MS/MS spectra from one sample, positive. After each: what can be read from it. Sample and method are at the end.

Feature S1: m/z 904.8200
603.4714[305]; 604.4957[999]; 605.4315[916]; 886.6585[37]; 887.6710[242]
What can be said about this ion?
Best ion formula, uncertain: C57H108NO6+. The selected precursor is its M+2 isotope peak. RT 28.0 min.

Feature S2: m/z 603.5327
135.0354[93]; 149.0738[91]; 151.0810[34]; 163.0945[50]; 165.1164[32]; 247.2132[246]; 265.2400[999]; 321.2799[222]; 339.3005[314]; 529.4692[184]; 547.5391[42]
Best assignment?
Ion formula C39H71O4+; adduct and structure open. A better scan would help confirm this. Some main peaks are unassigned, so the spectrum may be mixed. RT 28.1 min.

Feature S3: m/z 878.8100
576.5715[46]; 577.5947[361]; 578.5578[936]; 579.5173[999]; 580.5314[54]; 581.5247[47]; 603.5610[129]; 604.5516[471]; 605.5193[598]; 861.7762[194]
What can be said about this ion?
Best ion formula, uncertain: C55H106NO6+. The selected precursor is its M+2 isotope peak. RT 28.2 min.

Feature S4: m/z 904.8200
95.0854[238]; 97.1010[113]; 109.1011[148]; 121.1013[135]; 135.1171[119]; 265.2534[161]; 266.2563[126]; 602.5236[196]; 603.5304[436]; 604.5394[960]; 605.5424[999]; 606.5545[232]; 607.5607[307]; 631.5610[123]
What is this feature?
Best ion formula, uncertain: C57H108NO6+. The selected precursor is its M+2 isotope peak. RT 28.2 min.

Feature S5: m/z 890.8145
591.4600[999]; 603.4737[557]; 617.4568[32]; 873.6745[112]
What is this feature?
Ion formula C56H108NO6+; adduct and structure open. A better scan would help confirm this. Some main peaks are unassigned, so the spectrum may be mixed. RT 28.2 min.

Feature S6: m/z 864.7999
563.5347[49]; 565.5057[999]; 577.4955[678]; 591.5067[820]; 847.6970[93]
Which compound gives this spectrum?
Ion formula C54H106NO6+; adduct and structure open. Some main peaks are unassigned, so the spectrum may be mixed. RT 28.2 min.

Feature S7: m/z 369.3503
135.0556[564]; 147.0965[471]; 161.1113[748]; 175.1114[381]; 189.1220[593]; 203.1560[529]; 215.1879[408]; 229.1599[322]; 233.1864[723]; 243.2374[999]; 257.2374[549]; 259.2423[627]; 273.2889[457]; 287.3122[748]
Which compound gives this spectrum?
Ion formula C27H45+; adduct and structure open. A better scan would help confirm this. Some main peaks are unassigned, so the spectrum may be mixed. RT 28.2 min.

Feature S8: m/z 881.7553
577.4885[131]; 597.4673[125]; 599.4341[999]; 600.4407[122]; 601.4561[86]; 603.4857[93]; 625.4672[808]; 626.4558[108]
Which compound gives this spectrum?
Ion formula C55H102NaO6+; adduct and structure open. A better scan would help confirm this. RT 28.2 min.

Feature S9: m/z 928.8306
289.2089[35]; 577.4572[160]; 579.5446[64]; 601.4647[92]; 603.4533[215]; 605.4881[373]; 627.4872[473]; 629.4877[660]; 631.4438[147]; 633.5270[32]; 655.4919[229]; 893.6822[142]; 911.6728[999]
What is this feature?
Ion formula C59H110NO6+; adduct and structure open. A better scan would help confirm this. Some main peaks are unassigned, so the spectrum may be mixed. RT 28.3 min.

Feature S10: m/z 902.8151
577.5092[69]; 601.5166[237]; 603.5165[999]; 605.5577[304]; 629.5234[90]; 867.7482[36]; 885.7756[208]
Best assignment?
Ion formula C57H108NO6+; adduct and structure open. RT 28.3 min.

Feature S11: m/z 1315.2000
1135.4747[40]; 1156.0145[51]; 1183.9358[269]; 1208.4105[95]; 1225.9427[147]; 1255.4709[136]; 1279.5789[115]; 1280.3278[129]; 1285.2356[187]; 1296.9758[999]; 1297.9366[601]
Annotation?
Best ion formula, uncertain: C90H156NO4+. Another ion of the same compound would help confirm this. Some main peaks are unassigned, so the spectrum may be mixed. RT 28.3 min.

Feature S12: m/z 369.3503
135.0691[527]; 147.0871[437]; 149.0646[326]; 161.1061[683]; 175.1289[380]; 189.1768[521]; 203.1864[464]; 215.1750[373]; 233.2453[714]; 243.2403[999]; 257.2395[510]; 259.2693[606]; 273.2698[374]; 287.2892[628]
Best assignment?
Ion formula C27H45+; adduct and structure open. A better scan would help confirm this. Some main peaks are unassigned, so the spectrum may be mixed. RT 28.3 min.

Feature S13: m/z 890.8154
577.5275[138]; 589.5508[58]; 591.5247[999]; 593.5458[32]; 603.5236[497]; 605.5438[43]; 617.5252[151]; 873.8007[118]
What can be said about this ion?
Ion formula C56H108NO6+; adduct and structure open. RT 28.3 min.

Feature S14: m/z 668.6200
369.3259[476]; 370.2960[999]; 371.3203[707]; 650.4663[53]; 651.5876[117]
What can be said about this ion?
Best ion formula, uncertain: C41H82NO5+. A better scan would help confirm this. RT 28.5 min.

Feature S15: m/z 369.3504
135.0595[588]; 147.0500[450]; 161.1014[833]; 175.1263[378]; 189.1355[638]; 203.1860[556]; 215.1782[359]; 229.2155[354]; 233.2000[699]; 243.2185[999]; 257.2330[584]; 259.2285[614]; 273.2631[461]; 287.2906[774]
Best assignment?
Best ion formula, uncertain: C27H45+. A better scan would help confirm this. Some main peaks are unassigned, so the spectrum may be mixed. RT 28.5 min.

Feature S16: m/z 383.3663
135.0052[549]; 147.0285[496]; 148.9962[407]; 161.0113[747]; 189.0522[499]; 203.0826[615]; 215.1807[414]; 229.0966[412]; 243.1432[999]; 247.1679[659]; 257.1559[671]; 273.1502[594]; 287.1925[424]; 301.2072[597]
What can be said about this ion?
Ion formula C28H47+; adduct and structure open. A better scan would help confirm this. Some main peaks are unassigned, so the spectrum may be mixed. RT 28.6 min.

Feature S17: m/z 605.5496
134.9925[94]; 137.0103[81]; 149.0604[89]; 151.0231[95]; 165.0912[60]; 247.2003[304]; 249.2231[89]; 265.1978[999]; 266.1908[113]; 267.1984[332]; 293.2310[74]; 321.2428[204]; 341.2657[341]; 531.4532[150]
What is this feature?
Ion formula C39H73O4+; adduct and structure open. A better scan would help confirm this. RT 28.6 min.

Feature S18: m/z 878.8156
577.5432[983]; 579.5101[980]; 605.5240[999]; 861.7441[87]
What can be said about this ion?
Ion formula C55H108NO6+; adduct and structure open. A better scan would help confirm this. Some main peaks are unassigned, so the spectrum may be mixed. RT 28.7 min.

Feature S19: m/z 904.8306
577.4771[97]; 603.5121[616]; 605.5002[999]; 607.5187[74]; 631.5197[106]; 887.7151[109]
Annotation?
Ion formula C57H110NO6+; adduct and structure open. A better scan would help confirm this. (p = 0.98). RT 28.7 min.

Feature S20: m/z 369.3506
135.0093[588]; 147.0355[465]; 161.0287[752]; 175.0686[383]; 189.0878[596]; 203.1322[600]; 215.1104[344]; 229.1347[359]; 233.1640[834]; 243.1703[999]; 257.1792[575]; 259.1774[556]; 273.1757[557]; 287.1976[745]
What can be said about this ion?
Ion formula C27H45+; adduct and structure open. A better scan would help confirm this. Some main peaks are unassigned, so the spectrum may be mixed. RT 28.7 min.

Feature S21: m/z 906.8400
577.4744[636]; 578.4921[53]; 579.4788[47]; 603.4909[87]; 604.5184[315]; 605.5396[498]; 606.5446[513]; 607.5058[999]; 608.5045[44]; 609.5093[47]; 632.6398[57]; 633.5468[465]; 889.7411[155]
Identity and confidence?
Ion formula C57H110NO6+; adduct and structure open. The selected precursor is its M+2 isotope peak. RT 28.7 min.

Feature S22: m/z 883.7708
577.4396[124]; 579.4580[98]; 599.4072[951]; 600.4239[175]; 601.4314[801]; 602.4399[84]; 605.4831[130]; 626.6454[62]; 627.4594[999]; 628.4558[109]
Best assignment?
Best ion formula, uncertain: C55H104NaO6+. A better scan would help confirm this. Some main peaks are unassigned, so the spectrum may be mixed. RT 28.7 min.

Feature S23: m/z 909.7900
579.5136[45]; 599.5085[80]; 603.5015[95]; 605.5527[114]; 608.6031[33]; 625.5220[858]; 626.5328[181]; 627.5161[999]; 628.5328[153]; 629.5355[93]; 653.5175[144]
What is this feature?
Ion formula C57H106NaO6+; adduct and structure open. A better scan would help confirm this. RT 28.7 min.

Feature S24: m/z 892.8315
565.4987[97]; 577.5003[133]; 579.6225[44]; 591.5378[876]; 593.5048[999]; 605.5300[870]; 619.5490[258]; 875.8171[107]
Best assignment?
Ion formula C56H110NO6+; adduct and structure open. A better scan would help confirm this. RT 28.8 min.

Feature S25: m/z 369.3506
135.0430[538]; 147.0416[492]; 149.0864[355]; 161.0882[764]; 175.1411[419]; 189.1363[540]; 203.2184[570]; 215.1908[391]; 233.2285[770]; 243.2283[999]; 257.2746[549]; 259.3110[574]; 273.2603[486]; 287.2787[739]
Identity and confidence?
Best ion formula, uncertain: C27H45+. A better scan would help confirm this. Some main peaks are unassigned, so the spectrum may be mixed. RT 28.8 min.

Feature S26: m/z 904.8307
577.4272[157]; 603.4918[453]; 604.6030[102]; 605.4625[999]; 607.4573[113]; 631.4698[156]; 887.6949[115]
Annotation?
Best ion formula, uncertain: C57H110NO6+. Some main peaks are unassigned, so the spectrum may be mixed. RT 28.9 min.

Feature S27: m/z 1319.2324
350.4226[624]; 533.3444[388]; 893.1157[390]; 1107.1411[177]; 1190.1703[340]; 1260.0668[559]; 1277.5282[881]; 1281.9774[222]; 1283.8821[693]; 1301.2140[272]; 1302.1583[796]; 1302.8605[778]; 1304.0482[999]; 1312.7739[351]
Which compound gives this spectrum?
Ion formula C90H160NO4+; adduct and structure open. Another ion of the same compound would help confirm this. Some main peaks are unassigned, so the spectrum may be mixed. RT 28.9 min.

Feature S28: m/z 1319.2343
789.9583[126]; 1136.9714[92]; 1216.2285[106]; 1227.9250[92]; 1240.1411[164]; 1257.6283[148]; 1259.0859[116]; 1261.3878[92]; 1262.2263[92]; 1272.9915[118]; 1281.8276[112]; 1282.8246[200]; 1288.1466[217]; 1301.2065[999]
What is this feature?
Ion formula C90H160NO4+; adduct and structure open. Another ion of the same compound would help confirm this. RT 28.9 min.

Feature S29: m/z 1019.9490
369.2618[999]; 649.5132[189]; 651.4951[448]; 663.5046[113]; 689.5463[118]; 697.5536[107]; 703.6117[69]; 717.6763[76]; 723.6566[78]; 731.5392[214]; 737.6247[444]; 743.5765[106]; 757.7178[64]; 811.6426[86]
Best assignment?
Best ion formula, uncertain: C72H123O2+. A better scan would help confirm this. Some main peaks are unassigned, so the spectrum may be mixed. RT 29.0 min.

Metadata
Species: Homo sapiens
MS platform: LTQ Velos ETD
Method: LC-MS/MS lipidomics, positive mode
Clinical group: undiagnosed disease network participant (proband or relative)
Material: blood plasma
Project: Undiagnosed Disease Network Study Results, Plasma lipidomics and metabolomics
